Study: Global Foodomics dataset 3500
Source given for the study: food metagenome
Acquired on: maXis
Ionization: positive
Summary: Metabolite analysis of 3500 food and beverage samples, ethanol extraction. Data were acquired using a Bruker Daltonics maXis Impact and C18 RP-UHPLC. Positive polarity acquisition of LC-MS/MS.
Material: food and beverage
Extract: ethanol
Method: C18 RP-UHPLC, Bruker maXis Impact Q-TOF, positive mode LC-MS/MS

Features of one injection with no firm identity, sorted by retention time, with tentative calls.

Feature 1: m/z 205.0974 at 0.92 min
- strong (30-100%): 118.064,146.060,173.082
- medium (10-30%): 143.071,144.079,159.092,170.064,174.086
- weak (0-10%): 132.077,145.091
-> [M+H]+ of C11H12N2O2, probably Tryptophan, NC(Cc1c[nH]c2ccccc12)C(=O)O. Likely class: Indoles and derivatives.
Peaks: 118.064 C8H8N+ (C3H5NO2 lost); 144.079 C10H10N+ (CH3NO2 lost); 146.060 C9H8NO+ (C2H5NO lost); 159.092 C10H11N2+ tryptophan immonium
Structure candidates for C11H12N2O2 [M+H]+, most likely first: Tryptophan, NC(Cc1c[nH]c2ccccc12)C(=O)O: 0.86; none of these: 0.14

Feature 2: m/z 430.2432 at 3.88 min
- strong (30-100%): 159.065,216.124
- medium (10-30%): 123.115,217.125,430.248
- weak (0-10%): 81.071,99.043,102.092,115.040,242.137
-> [M+H]+ of C21H35NO8, probably COC(=O)CCC(=O)OCCN1C(C)(C)CC(OC(=O)CCC(=O)OC)CC1(C)C. Likely class: Carboxylic acids and derivatives.
Peaks: 81.071 C6H9+; 99.043 C5H7O2+; 102.092 C5H12NO+; 159.065 C7H11O4+; 216.124 C10H18NO4+; 242.137 C12H20NO4+
Structure candidates for C21H35NO8 [M+H]+, most likely first: COC(=O)CCC(=O)OCCN1C(C)(C)CC(OC(=O)CCC(=O)OC)CC1(C)C: 0.78; none of these: 0.22

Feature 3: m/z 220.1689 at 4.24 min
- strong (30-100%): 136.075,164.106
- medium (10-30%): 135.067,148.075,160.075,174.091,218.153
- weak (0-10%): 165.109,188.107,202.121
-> [M+H]+ of C14H21NO; a weak lead is 6-Ethoxy-2,3,4-trimethyl-1,2,3,4-tetrahydroquinoline, CCOc1ccc2c(c1)C(C)CC(C)(C)N2 or something close to it. Likely class: Quinolines and derivatives.
Peaks: 136.075 C8H10NO+ (C6H12 lost); 148.075 C9H10NO+ (C5H12 lost); 164.106 C10H14NO+ (C4H8 lost)
Structure candidates for C14H21NO [M+H]+, most likely first: 6-Ethoxy-2,3,4-trimethyl-1,2,3,4-tetrahydroquinoline, CCOc1ccc2c(c1)C(C)CC(C)(C)N2: 0.37; 1-ethyl-2,2,4-trimethyl-3,4-dihydroquinolin-7-ol, CCN1c2cc(O)ccc2C(C)CC1(C)C: 0.03; 8-ethoxy-2,2,4-trimethyl-3,4-dihydro-1H-quinoline, CCOc1cccc2c1NC(C)(C)CC2C: 0.03; none of these: 0.57

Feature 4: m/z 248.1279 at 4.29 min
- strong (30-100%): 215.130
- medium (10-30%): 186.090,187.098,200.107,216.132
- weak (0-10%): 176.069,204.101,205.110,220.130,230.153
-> Best ion formula, uncertain: C14H18NO3+.

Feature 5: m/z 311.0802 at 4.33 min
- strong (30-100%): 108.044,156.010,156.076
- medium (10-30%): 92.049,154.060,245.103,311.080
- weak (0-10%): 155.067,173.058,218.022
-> [M+H]+ of C12H14N4O4S, probably Sulfadimethoxine, COc1cc(NS(=O)(=O)c2ccc(N)cc2)nc(OC)n1. Likely class: Benzene and substituted derivatives.
Peaks: 92.049 C6H6N+; 108.044 C6H6NO+; 154.060 C6H8N3O2+; 156.010 C6H6NO2S+; 156.076 C6H10N3O2+; 218.022 C6H8N3O4S+ (C6H7N lost); 245.103 C12H13N4O2+ (H2O2S lost); 311.080 precursor
Structure candidates for C12H14N4O4S [M+H]+, most likely first: Sulfadimethoxine, COc1cc(NS(=O)(=O)c2ccc(N)cc2)nc(OC)n1: 0.79; sulphamoprine, COc1cc(OC)nc(NS(=O)(=O)c2ccc(N)cc2)n1: 0.09; Sulfadoxine, COc1ncnc(NS(=O)(=O)c2ccc(N)cc2)c1OC: 0.05; none of these: 0.07

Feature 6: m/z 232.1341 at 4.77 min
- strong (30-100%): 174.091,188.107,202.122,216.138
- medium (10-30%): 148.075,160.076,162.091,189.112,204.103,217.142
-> C14H18NO2+; most likely C14H17NO2 as [M+H]+. No structure assigned. A better scan would help confirm this.
Peaks: 148.075 C9H10NO+ (C5H8O lost); 160.076 C10H10NO+ (C4H8O lost); 162.091 C10H12NO+ (C4H6O lost); 174.091 C11H12NO+ (C3H6O lost); 188.107 C12H14NO+ (C2H4O lost); 204.103 C12H14NO2+ (C2H4 lost)
Structure candidates for C14H17NO2 [M+H]+, most likely first: 3-(4-hydroxyphenyl)-1-piperidin-1-ylprop-2-en-1-one, O=C(C=Cc1ccc(O)cc1)N1CCCCC1: 0.29; 3-(3-hydroxyphenyl)-1-piperidin-1-ylprop-2-en-1-one, O=C(C=Cc1cccc(O)c1)N1CCCCC1: 0.04; none of these: 0.67

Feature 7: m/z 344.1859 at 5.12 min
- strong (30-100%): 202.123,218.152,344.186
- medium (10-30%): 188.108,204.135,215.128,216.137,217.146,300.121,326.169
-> Best ion formula, uncertain: C20H26NO4+.
Peaks: 215.128 C11H19O4+; 216.137 C14H18NO+; 218.152 C14H20NO+; 300.121 C17H18NO4+ (C3H8 lost); 344.186 precursor

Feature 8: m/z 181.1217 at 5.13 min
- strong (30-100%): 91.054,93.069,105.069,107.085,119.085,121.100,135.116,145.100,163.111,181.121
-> C11H17O2+; most likely C11H16O2 as [M+H]+. No structure assigned. A better scan would help confirm this.
Peaks: 91.054 C7H7+ (C4H10O2 lost); 93.069 C7H9+ (C4H8O2 lost); 105.069 C8H9+ (C3H8O2 lost); 107.085 C8H11+ (C3H6O2 lost); 119.085 C9H11+ (C2H6O2 lost); 121.100 C9H13+ (C2H4O2 lost); 135.116 C10H15+ (CH2O2 lost); 145.100 C11H13+ (2 H2O lost); 163.111 C11H15O+ (H2O lost); 181.121 precursor
Structure candidates for C11H16O2 [M+H]+, most likely first: Dihydroactinidiolide, CC1(C)CCCC2(C)OC(=O)C=C12: 0.13; none of these: 0.87

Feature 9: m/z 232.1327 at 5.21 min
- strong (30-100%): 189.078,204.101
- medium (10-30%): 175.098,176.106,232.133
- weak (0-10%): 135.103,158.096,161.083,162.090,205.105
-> C14H18NO2+; most likely C14H17NO2 as [M+H]+. No structure assigned.
Peaks: 158.096 C11H12N+ (C3H6O2 lost); 162.090 C10H12NO+ (C4H6O lost); 176.106 C11H14NO+ (C3H4O lost); 204.101 C12H14NO2+ (C2H4 lost); 232.133 precursor
Structure candidates for C14H17NO2 [M+H]+, most likely first: 6-ethoxy-2,2,4-trimethylquinolin-8-one, CCOC1=CC(=O)C2=NC(C)(C)C=C(C)C2=C1: 0.17; none of these: 0.83

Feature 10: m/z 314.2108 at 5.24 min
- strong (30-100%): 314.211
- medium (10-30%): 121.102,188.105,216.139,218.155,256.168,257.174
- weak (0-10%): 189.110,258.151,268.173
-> Best ion formula, uncertain: C20H28NO2+.
Peaks: 121.102 C9H13+; 188.105 C12H14NO+; 216.139 C14H18NO+ (C6H10O lost); 218.155 C14H20NO+ (C6H8O lost); 256.168 C17H22NO+ (C3H6O lost); 314.211 precursor
Structure candidates for C20H27NO2 [M+H]+, most likely first: CC=CC(C)(Cc1ccc(C)o1)c1cc(O)ccc1N(C)CC: 0.05; CNc1cc2c(cc1OC)CCC1C2CCC2(C)C(=O)CCC12: 0.04; CCOc1cc2c(cc1N)CCC1C2CCC2(C)C(=O)CCC12: 0.03; none of these: 0.88

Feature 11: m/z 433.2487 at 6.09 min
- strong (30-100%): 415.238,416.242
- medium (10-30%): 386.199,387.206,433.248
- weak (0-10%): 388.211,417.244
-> Mass differences fit H2O to 415.238, C2H6O to 387.206. Ranked ion formulas (unconfirmed): C27H33N2O3+ (87% of fragment height). The first would be C27H32N2O3 as [M+H]+. Under C27H33N2O3+: main product ions: 415.238 C27H31N2O2+, 387.206 C25H27N2O2+. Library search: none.

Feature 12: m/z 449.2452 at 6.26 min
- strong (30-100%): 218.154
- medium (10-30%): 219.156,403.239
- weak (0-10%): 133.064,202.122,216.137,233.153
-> Mass differences fit CH2O2 to 403.239. Ranked ion formulas (unconfirmed): C27H33N2O4+ (86% of fragment height); C24H37N2O4S+ (89% of fragment height). The first would be C27H32N2O4 as [M+H]+. Under C27H33N2O4+: fragments: 403.239 C26H31N2O2+, 233.153 C15H21O2+, 218.154 C14H20NO+, 216.137 C14H18NO+, 133.064 C9H9O+. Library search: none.

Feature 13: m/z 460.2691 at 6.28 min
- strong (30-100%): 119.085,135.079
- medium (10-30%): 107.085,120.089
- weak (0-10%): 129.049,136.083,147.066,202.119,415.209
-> Fragments with one fitting formula: 119.085 C9H11+. No confident formula. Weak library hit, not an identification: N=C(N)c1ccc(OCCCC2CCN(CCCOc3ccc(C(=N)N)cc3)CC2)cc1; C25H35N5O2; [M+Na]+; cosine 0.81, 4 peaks.

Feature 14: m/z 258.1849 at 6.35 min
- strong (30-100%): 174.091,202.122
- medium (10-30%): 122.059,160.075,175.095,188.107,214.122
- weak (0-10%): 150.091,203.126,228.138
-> C17H24NO+; most likely C17H23NO as [M+H]+. No structure assigned.
Peaks: 122.059 C7H8NO+; 150.091 C9H12NO+; 160.075 C10H10NO+ (C7H14 lost); 174.091 C11H12NO+ (C6H12 lost); 188.107 C12H14NO+ (C5H10 lost); 214.122 C14H16NO+ (C3H8 lost); 228.138 C15H18NO+ (C2H6 lost)

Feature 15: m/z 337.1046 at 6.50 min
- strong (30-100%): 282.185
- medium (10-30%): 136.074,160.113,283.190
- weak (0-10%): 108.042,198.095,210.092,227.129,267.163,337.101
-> Ion formula C18H18NaO5+; adduct and structure open. This ion alone may not settle the call. Some main peaks are unassigned, so the spectrum may be mixed.
